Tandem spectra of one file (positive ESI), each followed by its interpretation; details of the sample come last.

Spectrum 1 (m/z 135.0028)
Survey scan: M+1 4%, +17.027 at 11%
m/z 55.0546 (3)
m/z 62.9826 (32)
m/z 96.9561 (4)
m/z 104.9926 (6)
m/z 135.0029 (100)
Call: Likely inorganic or metal-containing ion. (p = 0.65). RT 17 s.

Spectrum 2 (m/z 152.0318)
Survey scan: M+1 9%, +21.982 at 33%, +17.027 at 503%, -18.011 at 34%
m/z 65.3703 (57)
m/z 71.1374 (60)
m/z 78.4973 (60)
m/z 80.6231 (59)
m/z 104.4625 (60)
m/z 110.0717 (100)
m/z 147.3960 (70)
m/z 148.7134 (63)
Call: Tentative composition C5H7NNaO3+. This ion alone may not settle the call. Some main peaks are unassigned, so the spectrum may be mixed. RT 18 s.

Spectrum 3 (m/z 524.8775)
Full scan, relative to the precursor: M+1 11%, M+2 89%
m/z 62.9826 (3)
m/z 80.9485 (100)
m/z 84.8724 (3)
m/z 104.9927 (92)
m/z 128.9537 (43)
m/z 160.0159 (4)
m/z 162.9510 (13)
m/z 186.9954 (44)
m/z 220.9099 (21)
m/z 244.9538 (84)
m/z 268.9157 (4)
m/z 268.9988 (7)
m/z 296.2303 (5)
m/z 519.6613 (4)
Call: Likely inorganic or metal-containing ion. (p = 0.80). RT 19 s.

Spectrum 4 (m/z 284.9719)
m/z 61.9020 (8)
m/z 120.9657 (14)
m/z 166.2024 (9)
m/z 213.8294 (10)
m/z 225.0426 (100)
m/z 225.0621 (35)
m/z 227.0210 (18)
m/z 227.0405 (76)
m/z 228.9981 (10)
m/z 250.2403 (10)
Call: Likely siloxane background ion. (p = 0.95) The spectrum may be mixed. RT 51 s.

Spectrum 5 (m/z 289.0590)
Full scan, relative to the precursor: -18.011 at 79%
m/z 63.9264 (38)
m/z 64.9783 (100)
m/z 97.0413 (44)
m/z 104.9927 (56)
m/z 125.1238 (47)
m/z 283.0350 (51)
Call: Tentative composition C11H14ClN2O5+. This scan alone may not settle the call. RT 69 s.

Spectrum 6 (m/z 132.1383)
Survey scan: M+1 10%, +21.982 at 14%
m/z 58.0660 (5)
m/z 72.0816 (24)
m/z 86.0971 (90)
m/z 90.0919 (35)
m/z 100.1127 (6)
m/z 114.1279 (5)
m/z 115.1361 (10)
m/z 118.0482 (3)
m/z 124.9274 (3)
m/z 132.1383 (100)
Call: Ion C7H18NO+, likely [M+H]+ of C7H17NO; structure open. Likely class: Organonitrogen compounds. (p = 0.79). RT 84 s.
Candidates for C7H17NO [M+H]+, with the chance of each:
- N-methyl-N-propylpropan-1-amine oxide, CCC[N+](C)([O-])CCC (in silico) 0.13
- other 0.87
Assigned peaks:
- 58.0660 C3H8N+
- 72.0816 C4H10N+
- 86.0971 C5H12N+
- 90.0919 C4H12NO+
- 100.1127 C6H14N+
- 114.1279 C7H16N+
- 132.1383 precursor

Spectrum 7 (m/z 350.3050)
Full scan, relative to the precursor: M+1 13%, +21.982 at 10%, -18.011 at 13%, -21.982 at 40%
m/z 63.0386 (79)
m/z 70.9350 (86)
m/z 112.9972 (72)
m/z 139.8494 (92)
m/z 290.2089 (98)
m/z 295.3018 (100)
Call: Tentative composition C22H40NO2+. Some main peaks are unassigned, so the spectrum may be mixed. RT 85 s.

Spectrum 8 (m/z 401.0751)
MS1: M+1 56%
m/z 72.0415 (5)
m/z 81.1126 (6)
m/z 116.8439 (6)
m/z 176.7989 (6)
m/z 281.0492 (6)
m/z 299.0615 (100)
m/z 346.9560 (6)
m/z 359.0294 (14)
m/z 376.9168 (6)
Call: Likely siloxane background ion. (p = 0.95). RT 94 s.

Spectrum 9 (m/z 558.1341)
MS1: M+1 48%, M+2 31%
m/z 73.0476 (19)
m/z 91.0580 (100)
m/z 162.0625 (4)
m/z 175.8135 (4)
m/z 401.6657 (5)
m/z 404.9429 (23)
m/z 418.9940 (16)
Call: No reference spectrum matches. Ranked ion formulas (unconfirmed): C27H23F3N3O5S+ 0.27. RT 103 s.

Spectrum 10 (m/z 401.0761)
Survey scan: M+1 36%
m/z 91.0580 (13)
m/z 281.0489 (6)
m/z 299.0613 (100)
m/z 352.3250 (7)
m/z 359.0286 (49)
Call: Likely siloxane background ion. (p = 0.95). RT 119 s.

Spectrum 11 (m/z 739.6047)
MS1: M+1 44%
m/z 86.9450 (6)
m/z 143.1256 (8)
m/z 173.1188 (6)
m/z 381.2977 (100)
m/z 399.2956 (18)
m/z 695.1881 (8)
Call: Ion C42H84NaO8+, likely [2M+Na]+ of C21H42O4; structure open. This ion alone may not settle the call. (p = 0.70). RT 124 s.
Assigned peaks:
- 173.1188 C9H17O3+
- 381.2977 C21H42NaO4+

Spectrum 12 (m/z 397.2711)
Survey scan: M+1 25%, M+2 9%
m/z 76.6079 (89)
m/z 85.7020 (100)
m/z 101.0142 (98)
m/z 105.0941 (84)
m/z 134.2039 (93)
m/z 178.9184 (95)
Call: Ion formula C21H42KO4+; adduct and structure open. This ion alone may not settle the call. Some main peaks are unassigned, so the spectrum may be mixed. RT 124 s.

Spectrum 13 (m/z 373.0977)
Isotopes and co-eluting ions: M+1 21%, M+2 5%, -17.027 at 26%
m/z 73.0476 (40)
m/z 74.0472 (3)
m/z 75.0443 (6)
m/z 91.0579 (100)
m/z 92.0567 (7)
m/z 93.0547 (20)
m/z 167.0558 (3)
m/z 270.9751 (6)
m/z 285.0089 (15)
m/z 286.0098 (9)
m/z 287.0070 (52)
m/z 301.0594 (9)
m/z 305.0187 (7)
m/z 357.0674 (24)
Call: Likely siloxane background ion. (p = 0.95). RT 129 s.

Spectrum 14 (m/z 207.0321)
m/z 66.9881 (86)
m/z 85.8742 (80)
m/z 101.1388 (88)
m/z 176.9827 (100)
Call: Likely inorganic or metal-containing ion. (p = 0.65). RT 131 s.

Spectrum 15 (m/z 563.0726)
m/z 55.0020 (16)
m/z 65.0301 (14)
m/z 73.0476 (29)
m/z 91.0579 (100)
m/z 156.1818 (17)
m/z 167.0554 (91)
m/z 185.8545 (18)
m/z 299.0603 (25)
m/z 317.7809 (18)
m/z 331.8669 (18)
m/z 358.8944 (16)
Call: Likely siloxane background ion. (p = 0.95) The spectrum may be mixed. RT 132 s.

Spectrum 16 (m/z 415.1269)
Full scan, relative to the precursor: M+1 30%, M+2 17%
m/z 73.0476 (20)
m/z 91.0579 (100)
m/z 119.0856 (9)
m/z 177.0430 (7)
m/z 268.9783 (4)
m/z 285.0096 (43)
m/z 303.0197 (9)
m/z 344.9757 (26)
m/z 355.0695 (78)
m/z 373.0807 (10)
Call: Likely siloxane background ion. (p = 0.95). RT 135 s.

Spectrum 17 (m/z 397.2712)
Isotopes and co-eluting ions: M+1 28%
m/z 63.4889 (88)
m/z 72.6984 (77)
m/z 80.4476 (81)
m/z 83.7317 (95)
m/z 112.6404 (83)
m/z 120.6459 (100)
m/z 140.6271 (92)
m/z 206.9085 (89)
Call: Ion formula C21H42KO4+; adduct and structure open. This ion alone may not settle the call. Some main peaks are unassigned, so the spectrum may be mixed. RT 148 s.

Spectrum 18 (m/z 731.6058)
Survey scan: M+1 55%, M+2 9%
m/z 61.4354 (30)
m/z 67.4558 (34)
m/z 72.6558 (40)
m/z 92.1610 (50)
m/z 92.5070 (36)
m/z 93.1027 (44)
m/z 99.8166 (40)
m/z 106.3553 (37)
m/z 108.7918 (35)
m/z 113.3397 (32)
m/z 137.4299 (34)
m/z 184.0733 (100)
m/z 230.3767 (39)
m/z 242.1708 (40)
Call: Ion formula C41H84N2O6P+; adduct and structure open. Some main peaks are unassigned, so the spectrum may be mixed. RT 165 s.

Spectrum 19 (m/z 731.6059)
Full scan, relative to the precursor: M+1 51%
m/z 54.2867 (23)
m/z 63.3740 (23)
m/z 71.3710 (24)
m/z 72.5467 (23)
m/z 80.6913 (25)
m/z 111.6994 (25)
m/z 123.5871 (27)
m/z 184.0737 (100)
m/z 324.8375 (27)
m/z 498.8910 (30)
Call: Ion formula C41H84N2O6P+; adduct and structure open. Some main peaks are unassigned, so the spectrum may be mixed. RT 183 s.

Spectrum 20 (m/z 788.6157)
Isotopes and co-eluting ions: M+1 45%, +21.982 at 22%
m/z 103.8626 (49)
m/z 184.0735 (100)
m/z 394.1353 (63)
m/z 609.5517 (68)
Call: Ion C44H87NO8P+, likely [M+H]+ of C44H86NO8P; structure open. Likely class: Glycerophospholipids. (p = 0.82). RT 191 s.
Assigned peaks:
- 184.0735 C5H15NO4P+

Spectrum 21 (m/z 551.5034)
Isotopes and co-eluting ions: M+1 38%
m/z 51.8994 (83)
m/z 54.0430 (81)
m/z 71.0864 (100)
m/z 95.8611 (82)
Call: Tentative composition C35H67O4+. Some main peaks are unassigned, so the spectrum may be mixed. RT 197 s.

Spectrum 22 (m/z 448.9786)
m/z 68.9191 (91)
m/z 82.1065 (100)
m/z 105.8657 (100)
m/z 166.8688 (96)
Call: Likely inorganic or metal-containing ion. (p = 0.65) The spectrum may be mixed. RT 217 s.

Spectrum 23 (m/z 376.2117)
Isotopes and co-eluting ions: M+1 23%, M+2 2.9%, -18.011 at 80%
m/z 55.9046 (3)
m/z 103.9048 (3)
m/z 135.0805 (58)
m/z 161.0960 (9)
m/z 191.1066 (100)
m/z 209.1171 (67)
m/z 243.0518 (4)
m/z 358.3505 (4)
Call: [M+NH4]+ of C21H26O5, probably Bisphenol A (2,3-dihydroxypropyl) glycidyl ether, CC(C)(c1ccc(OCC(O)CO)cc1)c1ccc(OCC2CO2)cc1. (p = 0.88). RT 229 s.
Candidates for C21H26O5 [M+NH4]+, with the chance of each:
- Bisphenol A (2,3-dihydroxypropyl) glycidyl ether, CC(C)(c1ccc(OCC(O)CO)cc1)c1ccc(OCC2CO2)cc1 0.88
- other 0.12
Assigned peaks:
- 135.0805 C9H11O+
- 161.0960 C11H13O+
- 191.1066 C12H15O2+ (piece *C(C)(C)c1ccc(OCC2CO2)cc1)
- 209.1171 C12H17O3+ (piece *C(C)(C)c1ccc(OCC(O)CO)cc1)

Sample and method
Species: Homo sapiens
Acquired on: Thermo Scientific Q Exactive Orbitrap
Sample: time: 1 month after transplantation; method: lipidomics positive mode; clinical group: secondary progressive multiple sclerosis; treatment: intracerebroventricular transplantation of allogeneic neural stem cells; material: cerebrospinal fluid; time group: FU1
Title: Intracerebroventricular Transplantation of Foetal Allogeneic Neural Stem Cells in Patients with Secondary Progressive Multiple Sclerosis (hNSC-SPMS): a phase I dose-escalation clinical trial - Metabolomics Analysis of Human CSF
